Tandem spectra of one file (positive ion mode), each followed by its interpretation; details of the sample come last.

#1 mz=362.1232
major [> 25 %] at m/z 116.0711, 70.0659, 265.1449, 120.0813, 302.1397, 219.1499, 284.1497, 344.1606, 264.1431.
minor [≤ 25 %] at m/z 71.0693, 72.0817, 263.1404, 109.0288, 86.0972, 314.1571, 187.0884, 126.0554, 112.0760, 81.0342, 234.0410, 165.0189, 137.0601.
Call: C18H20NO7+; most likely C18H19NO7 as [M+H]+. No structure assigned. Eluted at 8.6 min.
Peak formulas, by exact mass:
- 234.0410 = C11H8NO5+
- 165.0189 = C8H5O4+
- 137.0601 = C8H9O2+
- 126.0554 = C6H8NO2+
- 120.0813 = C8H10N+
- 116.0711 = C5H10NO2+
- 112.0760 = C6H10NO+
- 109.0288 = C6H5O2+
- 86.0972 = C5H12N+
- 81.0342 = C5H5O+
- 72.0817 = C4H10N+
- 70.0659 = C4H8N+

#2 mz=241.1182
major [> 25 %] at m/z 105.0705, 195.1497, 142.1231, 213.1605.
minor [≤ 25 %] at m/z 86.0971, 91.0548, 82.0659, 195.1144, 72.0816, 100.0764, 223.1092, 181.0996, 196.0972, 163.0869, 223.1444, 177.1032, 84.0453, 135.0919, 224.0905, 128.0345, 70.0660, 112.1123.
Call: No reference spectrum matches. No formula scored well. Neutral losses: H2O to 223.1092, CH3NO to 196.0972, CH2O2 to 195.1144, CH2O2 + H2O to 177.1032. Low-mass fragments fit 163.0869 C9H11N2O+, 142.1231 C8H16NO+, 135.0919 C8H11N2+, 128.0345 C5H6NO3+, 112.1123 C7H14N+, 105.0705 C8H9+, 100.0764 C5H10NO+, 91.0548 C7H7+, 86.0971 C5H12N+, 84.0453 C4H6NO+, 82.0659 C5H8N+, 72.0816 C4H10N+. Eluted at 8.6 min.

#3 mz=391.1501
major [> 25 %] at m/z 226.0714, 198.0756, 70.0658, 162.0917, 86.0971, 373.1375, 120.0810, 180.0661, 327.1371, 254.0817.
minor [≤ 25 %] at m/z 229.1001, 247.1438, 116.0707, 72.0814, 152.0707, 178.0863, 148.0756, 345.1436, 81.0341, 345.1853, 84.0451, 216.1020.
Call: Best ion formula, uncertain: C19H23N2O7+. Eluted at 8.6 min.
Peak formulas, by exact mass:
- 254.0817 = C15H12NO3+
- 226.0714 = C10H12NO5+
- 216.1020 = C13H14NO2+
- 180.0661 = C9H10NO3+
- 178.0863 = C10H12NO2+
- 162.0917 = C10H12NO+
- 152.0707 = C8H10NO2+
- 148.0756 = C9H10NO+
- 120.0810 = C8H10N+
- 116.0707 = C5H10NO2+
- 86.0971 = C5H12N+
- 84.0451 = C4H6NO+
- 81.0341 = C5H5O+
- 72.0814 = C4H10N+
- 70.0658 = C4H8N+

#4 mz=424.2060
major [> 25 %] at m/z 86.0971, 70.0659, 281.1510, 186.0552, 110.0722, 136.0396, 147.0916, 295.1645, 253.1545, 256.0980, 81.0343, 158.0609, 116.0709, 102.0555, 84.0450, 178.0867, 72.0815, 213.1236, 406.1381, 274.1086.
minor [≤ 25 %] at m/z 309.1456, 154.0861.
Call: Best ion formula, uncertain: C18H31N3NaO7+. Another ion of the same compound would help confirm this. Eluted at 8.6 min.
Peak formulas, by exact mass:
- 309.1456 = C15H21N2O5+
- 295.1645 = C13H24N2NaO4+
- 281.1510 = C14H21N2O4+
- 274.1086 = C15H16NO4+
- 256.0980 = C15H14NO3+
- 213.1236 = C10H17N2O3+
- 186.0552 = C11H8NO2+
- 178.0867 = C10H12NO2+
- 158.0609 = C10H8NO+
- 154.0861 = C8H12NO2+
- 147.0916 = C9H11N2+
- 136.0396 = C7H6NO2+
- 116.0709 = C5H10NO2+
- 110.0722 = C5H8N3+
- 102.0555 = C4H8NO2+
- 86.0971 = C5H12N+
- 84.0450 = C4H6NO+
- 81.0343 = C5H5O+
- 72.0815 = C4H10N+
- 70.0659 = C4H8N+

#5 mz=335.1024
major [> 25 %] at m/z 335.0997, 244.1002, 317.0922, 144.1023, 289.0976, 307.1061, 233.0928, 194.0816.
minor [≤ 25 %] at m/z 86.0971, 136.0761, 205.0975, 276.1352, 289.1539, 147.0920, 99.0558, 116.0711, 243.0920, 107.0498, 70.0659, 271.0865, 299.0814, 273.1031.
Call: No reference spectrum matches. No formula scored well. Neutral losses: CH2O2 to 289.0976. Low-mass fragments fit 147.0920 C9H11N2+, 144.1023 C7H14NO2+, 136.0761 C8H10NO+, 116.0711 C5H10NO2+, 107.0498 C7H7O+, 99.0558 C4H7N2O+, 86.0971 C5H12N+, 70.0659 C4H8N+. Eluted at 8.6 min.

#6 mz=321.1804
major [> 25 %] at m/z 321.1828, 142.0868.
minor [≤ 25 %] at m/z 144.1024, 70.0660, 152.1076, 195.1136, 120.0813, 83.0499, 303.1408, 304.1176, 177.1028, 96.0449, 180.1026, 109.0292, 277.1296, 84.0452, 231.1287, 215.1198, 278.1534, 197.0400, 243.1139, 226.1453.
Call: Best ion formula, uncertain: C17H25N2O4+. Another ion of the same compound would help confirm this. Eluted at 8.6 min.
Peak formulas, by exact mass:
- 321.1828 = C17H25N2O4+ (precursor)
- 243.1139 = C14H15N2O2+
- 226.1453 = C12H20NO3+
- 215.1198 = C13H15N2O+
- 195.1136 = C10H15N2O2+
- 180.1026 = C10H14NO2+
- 177.1028 = C10H13N2O+
- 152.1076 = C9H14NO+
- 144.1024 = C7H14NO2+
- 142.0868 = C7H12NO2+
- 120.0813 = C8H10N+
- 109.0292 = C6H5O2+
- 96.0449 = C5H6NO+
- 84.0452 = C4H6NO+
- 83.0499 = C5H7O+
- 70.0660 = C4H8N+

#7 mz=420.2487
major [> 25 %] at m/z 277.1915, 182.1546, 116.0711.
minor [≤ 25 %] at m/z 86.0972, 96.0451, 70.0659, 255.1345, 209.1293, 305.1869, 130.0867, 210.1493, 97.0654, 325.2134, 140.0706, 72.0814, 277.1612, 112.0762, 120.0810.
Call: C22H34N3O5+; most likely C22H33N3O5 as [M+H]+. No structure assigned. Eluted at 8.6 min.
Peak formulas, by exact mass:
- 305.1869 = C17H25N2O3+
- 277.1915 = C16H25N2O2+
- 255.1345 = C12H19N2O4+
- 210.1493 = C12H20NO2+
- 209.1293 = C11H17N2O2+
- 182.1546 = C11H20NO+
- 130.0867 = C6H12NO2+
- 116.0711 = C5H10NO2+
- 97.0654 = C6H9O+
- 96.0451 = C5H6NO+
- 86.0972 = C5H12N+
- 70.0659 = C4H8N+

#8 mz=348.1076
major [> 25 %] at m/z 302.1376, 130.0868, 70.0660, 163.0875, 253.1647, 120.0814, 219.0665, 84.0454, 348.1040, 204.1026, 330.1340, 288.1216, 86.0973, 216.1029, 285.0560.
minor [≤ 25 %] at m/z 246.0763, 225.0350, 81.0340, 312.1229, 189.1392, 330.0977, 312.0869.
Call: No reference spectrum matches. No formula scored well. Neutral losses: H2O to 330.0977, C5H7NO3 to 219.0665. Low-mass fragments fit 130.0868 C6H12NO2+, 120.0814 C8H10N+, 86.0973 C5H12N+, 81.0340 C5H5O+, 70.0660 C4H8N+. Eluted at 8.6 min.

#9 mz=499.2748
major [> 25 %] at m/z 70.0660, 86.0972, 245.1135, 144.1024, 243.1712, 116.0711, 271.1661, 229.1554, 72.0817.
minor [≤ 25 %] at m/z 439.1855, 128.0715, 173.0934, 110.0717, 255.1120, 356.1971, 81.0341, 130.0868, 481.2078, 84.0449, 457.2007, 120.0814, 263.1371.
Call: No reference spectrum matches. No formula scored well. Low-mass fragments fit 173.0934 C7H13N2O3+, 144.1024 C7H14NO2+, 130.0868 C6H12NO2+, 128.0715 C6H10NO2+, 120.0814 C8H10N+, 116.0711 C5H10NO2+, 110.0717 C5H8N3+, 86.0972 C5H12N+, 84.0449 C4H6NO+, 81.0341 C5H5O+, 70.0660 C4H8N+. Eluted at 8.6 min.

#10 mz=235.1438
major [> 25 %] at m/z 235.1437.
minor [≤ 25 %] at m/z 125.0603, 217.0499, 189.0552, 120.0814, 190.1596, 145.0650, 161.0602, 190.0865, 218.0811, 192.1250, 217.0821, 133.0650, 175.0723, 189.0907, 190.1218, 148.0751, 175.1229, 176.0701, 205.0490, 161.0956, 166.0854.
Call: Best ion formula, uncertain: C13H19N2O2+. The call may need more than this one scan. Eluted at 8.6 min.

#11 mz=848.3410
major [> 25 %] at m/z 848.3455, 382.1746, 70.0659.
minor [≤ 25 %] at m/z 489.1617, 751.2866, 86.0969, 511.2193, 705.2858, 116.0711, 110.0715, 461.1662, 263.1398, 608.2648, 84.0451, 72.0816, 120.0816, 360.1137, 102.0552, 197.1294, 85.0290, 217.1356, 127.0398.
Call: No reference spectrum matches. No formula scored well. Low-mass fragments fit 127.0398 C6H7O3+, 120.0816 C8H10N+, 116.0711 C5H10NO2+, 110.0715 C5H8N3+, 102.0552 C4H8NO2+, 86.0969 C5H12N+, 85.0290 C4H5O2+, 84.0451 C4H6NO+, 72.0816 C4H10N+, 70.0659 C4H8N+. Eluted at 8.6 min.

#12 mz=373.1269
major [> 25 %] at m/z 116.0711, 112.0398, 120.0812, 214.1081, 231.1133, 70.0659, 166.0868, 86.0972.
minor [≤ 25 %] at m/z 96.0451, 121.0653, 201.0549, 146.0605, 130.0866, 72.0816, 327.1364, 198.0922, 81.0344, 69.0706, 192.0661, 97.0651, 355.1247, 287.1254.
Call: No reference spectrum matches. Formula candidates: C12H25N2O9S+, score 0.17. Low-mass fragments fit 130.0866 C6H12NO2+, 121.0653 C8H9O+, 120.0812 C8H10N+, 116.0711 C5H10NO2+, 112.0398 C5H6NO2+, 97.0651 C6H9O+, 96.0451 C5H6NO+, 86.0972 C5H12N+, 81.0344 C5H5O+, 72.0816 C4H10N+, 70.0659 C4H8N+, 69.0706 C5H9+. Eluted at 8.6 min.

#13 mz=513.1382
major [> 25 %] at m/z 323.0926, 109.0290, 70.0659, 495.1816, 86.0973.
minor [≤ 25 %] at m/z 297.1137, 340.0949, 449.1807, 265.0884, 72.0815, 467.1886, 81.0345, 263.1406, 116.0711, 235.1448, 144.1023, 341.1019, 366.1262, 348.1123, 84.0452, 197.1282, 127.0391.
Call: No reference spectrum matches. No formula scored well. Low-mass fragments fit 116.0711 C5H10NO2+, 109.0290 C6H5O2+, 86.0973 C5H12N+, 72.0815 C4H10N+, 70.0659 C4H8N+. Eluted at 8.6 min.

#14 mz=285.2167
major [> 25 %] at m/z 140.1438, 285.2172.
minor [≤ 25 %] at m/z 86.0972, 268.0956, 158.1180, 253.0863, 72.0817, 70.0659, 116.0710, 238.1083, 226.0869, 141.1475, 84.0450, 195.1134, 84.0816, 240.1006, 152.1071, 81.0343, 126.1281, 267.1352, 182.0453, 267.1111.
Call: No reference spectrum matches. Formula candidates: C15H29N2O3+, score 0.89. If right, neutral C15H28N2O3, [M+H]+. Under C15H29N2O3+: fragments: 158.1180 C8H16NO2+, 140.1438 C9H18N+, 116.0710 C5H10NO2+, 86.0972 C5H12N+, 72.0817 C4H10N+, 70.0659 C4H8N+. Eluted at 8.6 min.

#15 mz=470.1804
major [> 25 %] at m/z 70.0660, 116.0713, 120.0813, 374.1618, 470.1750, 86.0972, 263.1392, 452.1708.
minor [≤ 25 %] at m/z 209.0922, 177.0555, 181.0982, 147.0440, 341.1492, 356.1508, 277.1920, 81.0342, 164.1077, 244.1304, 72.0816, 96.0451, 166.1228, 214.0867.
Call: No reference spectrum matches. No formula scored well. Low-mass fragments fit 164.1077 C10H14NO+, 120.0813 C8H10N+, 116.0713 C5H10NO2+, 96.0451 C5H6NO+, 86.0972 C5H12N+, 81.0342 C5H5O+, 72.0816 C4H10N+, 70.0660 C4H8N+. Eluted at 8.6 min.

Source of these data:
Source given for the study: cereal vinegar sediment (food)
MS platform: Q Exactive HF-X
Run details: method: positive mode, HSS T3, Q Exactive HF-X; material: cereal vinegar sediment; extract: 80% methanol
Dataset: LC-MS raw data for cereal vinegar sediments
